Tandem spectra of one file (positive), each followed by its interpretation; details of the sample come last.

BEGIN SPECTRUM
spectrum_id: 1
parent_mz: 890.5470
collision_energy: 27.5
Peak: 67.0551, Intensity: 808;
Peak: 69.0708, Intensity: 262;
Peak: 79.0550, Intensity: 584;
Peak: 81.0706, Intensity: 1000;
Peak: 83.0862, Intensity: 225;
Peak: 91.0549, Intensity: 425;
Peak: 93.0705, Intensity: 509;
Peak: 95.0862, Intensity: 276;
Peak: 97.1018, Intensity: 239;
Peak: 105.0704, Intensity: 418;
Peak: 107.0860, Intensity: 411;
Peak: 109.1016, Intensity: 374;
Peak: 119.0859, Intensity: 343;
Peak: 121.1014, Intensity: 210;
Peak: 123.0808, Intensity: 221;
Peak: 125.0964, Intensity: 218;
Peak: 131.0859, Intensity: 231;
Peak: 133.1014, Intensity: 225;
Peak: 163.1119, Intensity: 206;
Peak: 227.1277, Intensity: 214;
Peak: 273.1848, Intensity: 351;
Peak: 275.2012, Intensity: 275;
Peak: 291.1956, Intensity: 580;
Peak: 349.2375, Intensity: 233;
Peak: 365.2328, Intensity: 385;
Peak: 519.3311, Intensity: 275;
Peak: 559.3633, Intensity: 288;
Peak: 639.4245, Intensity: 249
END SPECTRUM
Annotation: C45H80NO16+; most likely C45H76O16 as [M+NH4]+. No structure assigned. Estimated probability 0.86.
Annotated peaks: m/z 67.0551 C5H7+; m/z 69.0708 C5H9+; m/z 79.0550 C6H7+; m/z 81.0706 C6H9+; m/z 83.0862 C6H11+; m/z 91.0549 C7H7+; m/z 93.0705 C7H9+; m/z 95.0862 C7H11+; m/z 97.1018 C7H13+; m/z 105.0704 C8H9+; m/z 107.0860 C8H11+; m/z 109.1016 C8H13+; m/z 119.0859 C9H11+; m/z 121.1014 C9H13+; m/z 123.0808 C8H11O+; m/z 125.0964 C8H13O+; m/z 131.0859 C10H11+; m/z 133.1014 C10H13+; m/z 163.1119 C11H15O+; m/z 227.1277 C12H19O4+; m/z 273.1848 C18H25O2+; m/z 275.2012 C18H27O2+; m/z 291.1956 C18H27O3+; m/z 349.2375 C21H33O4+; m/z 365.2328 C21H33O5+; m/z 519.3311 C30H47O7+

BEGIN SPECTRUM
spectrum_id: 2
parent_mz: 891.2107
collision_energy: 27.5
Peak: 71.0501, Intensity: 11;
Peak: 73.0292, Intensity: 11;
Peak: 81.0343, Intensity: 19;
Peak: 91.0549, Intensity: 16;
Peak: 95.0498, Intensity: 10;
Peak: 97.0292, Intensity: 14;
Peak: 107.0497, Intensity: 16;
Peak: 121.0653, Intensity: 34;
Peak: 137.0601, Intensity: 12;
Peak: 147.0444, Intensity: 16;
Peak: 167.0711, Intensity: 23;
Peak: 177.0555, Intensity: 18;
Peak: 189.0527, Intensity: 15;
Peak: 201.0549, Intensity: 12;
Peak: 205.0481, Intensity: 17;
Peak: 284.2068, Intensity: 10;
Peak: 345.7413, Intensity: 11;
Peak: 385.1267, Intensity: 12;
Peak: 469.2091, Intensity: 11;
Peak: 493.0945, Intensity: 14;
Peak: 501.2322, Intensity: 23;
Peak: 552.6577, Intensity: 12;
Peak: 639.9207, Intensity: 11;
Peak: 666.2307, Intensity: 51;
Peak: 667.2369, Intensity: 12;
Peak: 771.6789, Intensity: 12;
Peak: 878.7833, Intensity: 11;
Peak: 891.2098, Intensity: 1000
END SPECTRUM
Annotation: Low-mass fragments fit 137.0601 C8H9O2+, 121.0653 C8H9O+, 107.0497 C7H7O+, 95.0498 C6H7O+.

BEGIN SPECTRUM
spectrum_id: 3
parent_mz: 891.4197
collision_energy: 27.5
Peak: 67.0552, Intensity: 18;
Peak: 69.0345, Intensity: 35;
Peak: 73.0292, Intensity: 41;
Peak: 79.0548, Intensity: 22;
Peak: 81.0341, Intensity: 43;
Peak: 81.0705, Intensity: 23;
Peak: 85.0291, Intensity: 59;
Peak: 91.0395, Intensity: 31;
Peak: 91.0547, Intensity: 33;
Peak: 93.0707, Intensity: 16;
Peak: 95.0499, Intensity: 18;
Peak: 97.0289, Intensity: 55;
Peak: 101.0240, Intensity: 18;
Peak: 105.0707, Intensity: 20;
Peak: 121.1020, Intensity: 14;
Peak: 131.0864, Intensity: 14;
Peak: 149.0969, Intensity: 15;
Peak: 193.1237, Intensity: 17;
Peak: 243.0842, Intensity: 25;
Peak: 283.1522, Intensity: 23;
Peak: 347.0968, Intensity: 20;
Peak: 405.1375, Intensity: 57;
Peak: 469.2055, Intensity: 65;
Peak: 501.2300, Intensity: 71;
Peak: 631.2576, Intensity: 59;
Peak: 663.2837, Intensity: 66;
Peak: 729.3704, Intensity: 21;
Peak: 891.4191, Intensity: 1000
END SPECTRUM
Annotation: Low-mass fragments fit 101.0240 C4H5O3+, 97.0289 C5H5O2+, 91.0547 C7H7+, 91.0395 C3H7O3+, 79.0548 C6H7+. Often a marker: 91.0547 (benzyl or tropylium); isomers are possible.

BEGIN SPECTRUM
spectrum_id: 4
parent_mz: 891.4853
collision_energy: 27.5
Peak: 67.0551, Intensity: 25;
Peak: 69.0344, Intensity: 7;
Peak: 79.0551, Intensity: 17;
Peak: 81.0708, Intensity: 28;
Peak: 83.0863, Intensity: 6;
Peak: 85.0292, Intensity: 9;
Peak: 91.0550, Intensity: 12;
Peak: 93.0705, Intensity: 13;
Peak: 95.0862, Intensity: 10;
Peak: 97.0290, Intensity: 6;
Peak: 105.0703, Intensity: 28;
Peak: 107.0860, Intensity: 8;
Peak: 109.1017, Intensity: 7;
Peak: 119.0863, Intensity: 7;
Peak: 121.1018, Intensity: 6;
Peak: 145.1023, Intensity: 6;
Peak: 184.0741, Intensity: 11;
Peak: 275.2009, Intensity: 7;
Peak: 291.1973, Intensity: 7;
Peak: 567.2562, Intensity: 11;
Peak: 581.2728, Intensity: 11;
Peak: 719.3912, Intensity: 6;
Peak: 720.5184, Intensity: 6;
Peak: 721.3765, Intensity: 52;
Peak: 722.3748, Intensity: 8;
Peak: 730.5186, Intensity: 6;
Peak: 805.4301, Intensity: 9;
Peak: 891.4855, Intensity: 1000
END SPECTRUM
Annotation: Low-mass fragments fit 121.1018 C9H13+, 109.1017 C8H13+, 107.0860 C8H11+, 105.0703 C8H9+, 97.0290 C5H5O2+, 93.0705 C7H9+.

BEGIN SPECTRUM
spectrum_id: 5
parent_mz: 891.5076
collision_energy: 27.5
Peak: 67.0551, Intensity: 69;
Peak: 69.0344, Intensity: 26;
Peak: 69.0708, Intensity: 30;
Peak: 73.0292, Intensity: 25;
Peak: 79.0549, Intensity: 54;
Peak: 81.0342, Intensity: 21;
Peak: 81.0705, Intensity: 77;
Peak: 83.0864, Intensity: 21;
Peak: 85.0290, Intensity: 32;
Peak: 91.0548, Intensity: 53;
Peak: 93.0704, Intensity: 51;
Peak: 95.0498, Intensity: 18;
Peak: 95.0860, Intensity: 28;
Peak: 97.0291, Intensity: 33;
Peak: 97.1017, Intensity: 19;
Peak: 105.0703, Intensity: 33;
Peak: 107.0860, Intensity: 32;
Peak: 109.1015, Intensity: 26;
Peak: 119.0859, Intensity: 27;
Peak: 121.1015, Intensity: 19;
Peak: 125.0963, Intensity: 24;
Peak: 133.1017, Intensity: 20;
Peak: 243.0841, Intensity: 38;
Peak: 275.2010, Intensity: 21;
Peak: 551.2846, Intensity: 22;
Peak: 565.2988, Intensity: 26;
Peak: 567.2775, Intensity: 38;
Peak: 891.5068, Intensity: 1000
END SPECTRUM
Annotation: Low-mass fragments fit 133.1017 C10H13+, 125.0963 C8H13O+, 121.1015 C9H13+, 119.0859 C9H11+, 109.1015 C8H13+, 107.0860 C8H11+, 105.0703 C8H9+, 97.1017 C7H13+, 95.0860 C7H11+, 95.0498 C6H7O+, 93.0704 C7H9+, 91.0548 C7H7+, 85.0290 C4H5O2+. Often a marker: 91.0548 (benzyl or tropylium); isomers are possible.

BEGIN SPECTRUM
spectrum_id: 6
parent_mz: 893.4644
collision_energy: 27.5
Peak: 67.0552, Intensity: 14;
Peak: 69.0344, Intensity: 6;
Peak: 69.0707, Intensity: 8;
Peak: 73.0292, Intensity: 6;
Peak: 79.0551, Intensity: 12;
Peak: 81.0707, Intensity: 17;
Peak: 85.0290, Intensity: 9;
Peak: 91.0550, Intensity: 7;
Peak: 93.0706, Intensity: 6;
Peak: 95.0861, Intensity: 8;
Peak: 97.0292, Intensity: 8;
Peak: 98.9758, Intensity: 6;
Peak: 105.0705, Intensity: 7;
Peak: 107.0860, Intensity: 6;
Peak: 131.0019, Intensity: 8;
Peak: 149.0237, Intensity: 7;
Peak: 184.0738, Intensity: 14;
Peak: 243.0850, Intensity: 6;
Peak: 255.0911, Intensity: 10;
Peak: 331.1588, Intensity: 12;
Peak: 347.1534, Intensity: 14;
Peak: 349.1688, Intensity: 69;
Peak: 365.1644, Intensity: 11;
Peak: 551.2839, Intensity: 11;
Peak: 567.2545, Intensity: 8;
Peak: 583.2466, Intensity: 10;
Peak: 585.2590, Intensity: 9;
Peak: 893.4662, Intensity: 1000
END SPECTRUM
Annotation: Low-mass fragments fit 107.0860 C8H11+, 95.0861 C7H11+, 85.0290 C4H5O2+.

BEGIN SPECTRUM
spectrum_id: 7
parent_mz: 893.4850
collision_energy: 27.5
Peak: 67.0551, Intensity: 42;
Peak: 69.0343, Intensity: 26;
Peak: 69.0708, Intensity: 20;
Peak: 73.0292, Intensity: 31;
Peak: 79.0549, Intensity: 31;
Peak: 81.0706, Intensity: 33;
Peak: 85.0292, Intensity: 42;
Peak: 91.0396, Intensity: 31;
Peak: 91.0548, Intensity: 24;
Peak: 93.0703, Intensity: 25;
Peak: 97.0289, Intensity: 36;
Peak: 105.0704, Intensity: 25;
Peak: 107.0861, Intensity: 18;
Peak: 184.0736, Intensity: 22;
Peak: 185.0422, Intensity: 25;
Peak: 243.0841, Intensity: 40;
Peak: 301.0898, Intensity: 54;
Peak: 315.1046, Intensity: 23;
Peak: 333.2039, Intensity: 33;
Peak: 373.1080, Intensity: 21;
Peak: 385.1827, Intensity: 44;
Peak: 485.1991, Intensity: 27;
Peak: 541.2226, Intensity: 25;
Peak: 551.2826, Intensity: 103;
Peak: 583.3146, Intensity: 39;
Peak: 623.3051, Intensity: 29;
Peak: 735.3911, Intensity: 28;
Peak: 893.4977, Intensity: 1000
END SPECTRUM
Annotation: C45H74NaO16+; most likely C45H74O16 as [M+Na]+. No structure assigned. Estimated probability 0.75.
Annotated peaks: m/z 67.0551 C5H7+; m/z 69.0343 C4H5O+; m/z 69.0708 C5H9+; m/z 73.0292 C3H5O2+; m/z 79.0549 C6H7+; m/z 81.0706 C6H9+; m/z 85.0292 C4H5O2+; m/z 91.0396 C3H7O3+; m/z 91.0548 C7H7+; m/z 93.0703 C7H9+; m/z 97.0289 C5H5O2+; m/z 105.0704 C8H9+; m/z 107.0861 C8H11+; m/z 184.0736 C9H12O4+•; m/z 185.0422 C6H10NaO5+; m/z 243.0841 C9H16NaO6+; m/z 301.0898 C11H18NaO8+; m/z 315.1046 C12H20NaO8+; m/z 333.2039 C18H30NaO4+; m/z 373.1080 C23H17O5+; m/z 385.1827 C17H30NaO8+; m/z 485.1991 C21H34NaO11+; m/z 551.2826 C27H44NaO10+; m/z 623.3051 C30H48NaO12+; m/z 893.4977 C45H74NaO16+ precursor

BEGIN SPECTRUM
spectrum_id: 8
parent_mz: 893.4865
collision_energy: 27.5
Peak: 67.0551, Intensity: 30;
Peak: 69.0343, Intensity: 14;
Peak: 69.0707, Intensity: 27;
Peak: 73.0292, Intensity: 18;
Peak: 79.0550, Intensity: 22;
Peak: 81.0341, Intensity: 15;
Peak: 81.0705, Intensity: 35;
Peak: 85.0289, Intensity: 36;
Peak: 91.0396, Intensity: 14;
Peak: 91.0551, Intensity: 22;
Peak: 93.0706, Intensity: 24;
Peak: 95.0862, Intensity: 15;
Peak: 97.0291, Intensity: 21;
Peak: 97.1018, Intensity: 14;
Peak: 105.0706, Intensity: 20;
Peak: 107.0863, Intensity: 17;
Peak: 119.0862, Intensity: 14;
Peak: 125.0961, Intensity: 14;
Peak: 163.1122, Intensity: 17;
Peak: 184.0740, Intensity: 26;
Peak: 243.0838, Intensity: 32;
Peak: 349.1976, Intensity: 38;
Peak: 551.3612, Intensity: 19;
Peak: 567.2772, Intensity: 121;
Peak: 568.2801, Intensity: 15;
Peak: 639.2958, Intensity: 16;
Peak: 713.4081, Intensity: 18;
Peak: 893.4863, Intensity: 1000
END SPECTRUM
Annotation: Tentative composition C45H74NaO16+. Estimated probability 0.63.
Annotated peaks: m/z 67.0551 C5H7+; m/z 69.0343 C4H5O+; m/z 69.0707 C5H9+; m/z 73.0292 C3H5O2+; m/z 79.0550 C6H7+; m/z 81.0341 C5H5O+; m/z 81.0705 C6H9+; m/z 85.0289 C4H5O2+; m/z 91.0396 C3H7O3+; m/z 91.0551 C7H7+; m/z 93.0706 C7H9+; m/z 95.0862 C7H11+; m/z 97.0291 C5H5O2+; m/z 97.1018 C7H13+; m/z 105.0706 C8H9+; m/z 107.0863 C8H11+; m/z 119.0862 C9H11+; m/z 125.0961 C8H13O+; m/z 163.1122 C11H15O+; m/z 184.0740 C9H12O4+•; m/z 243.0838 C9H16NaO6+; m/z 567.2772 C27H44NaO11+; m/z 713.4081 C35H62NaO13+; m/z 893.4863 C45H74NaO16+ precursor

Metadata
Species named by the depositors: Persicaria chinensis
Acquired on: Q Exactive
Title: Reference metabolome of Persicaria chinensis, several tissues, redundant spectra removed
